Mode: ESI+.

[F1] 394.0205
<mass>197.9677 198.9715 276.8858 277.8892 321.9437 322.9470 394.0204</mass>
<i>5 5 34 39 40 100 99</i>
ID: Reads as inorganic or metal-containing ion.

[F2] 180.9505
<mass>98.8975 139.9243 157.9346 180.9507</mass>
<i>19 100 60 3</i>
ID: Reads as inorganic or metal-containing ion.

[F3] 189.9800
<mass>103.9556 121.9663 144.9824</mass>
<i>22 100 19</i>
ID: Reads as inorganic or metal-containing ion.

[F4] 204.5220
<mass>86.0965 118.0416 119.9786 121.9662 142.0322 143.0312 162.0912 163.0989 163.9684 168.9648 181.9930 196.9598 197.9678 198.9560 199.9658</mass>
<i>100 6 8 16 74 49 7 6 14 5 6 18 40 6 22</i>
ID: Not annotated.

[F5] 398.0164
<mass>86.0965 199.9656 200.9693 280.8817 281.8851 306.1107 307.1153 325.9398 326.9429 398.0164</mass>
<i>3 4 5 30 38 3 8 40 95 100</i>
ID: Reads as inorganic or metal-containing ion.

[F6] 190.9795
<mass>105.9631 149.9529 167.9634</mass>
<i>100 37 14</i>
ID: Reads as inorganic or metal-containing ion.

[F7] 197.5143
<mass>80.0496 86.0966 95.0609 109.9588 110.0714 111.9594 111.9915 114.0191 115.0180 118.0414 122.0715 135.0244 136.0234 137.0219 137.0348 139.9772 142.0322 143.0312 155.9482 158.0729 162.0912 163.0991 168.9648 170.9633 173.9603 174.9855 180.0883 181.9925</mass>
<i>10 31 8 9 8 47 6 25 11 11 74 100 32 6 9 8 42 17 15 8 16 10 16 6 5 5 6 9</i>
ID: No annotation.

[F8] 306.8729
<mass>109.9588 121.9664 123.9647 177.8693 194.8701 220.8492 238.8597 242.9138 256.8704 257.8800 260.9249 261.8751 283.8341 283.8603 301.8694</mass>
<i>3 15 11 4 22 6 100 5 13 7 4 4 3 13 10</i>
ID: Reads as inorganic or metal-containing ion.

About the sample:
Acquired on: Q Exactive
Preparation in this study: Sponge extracts analyzed on a Q Exactive in positive ESI mode, with or without post-column metal infusion.
Method: positive mode, Fe/Cu/Zn infusion
Material: sponge extract
Dataset: 06102022 QE pos-mode
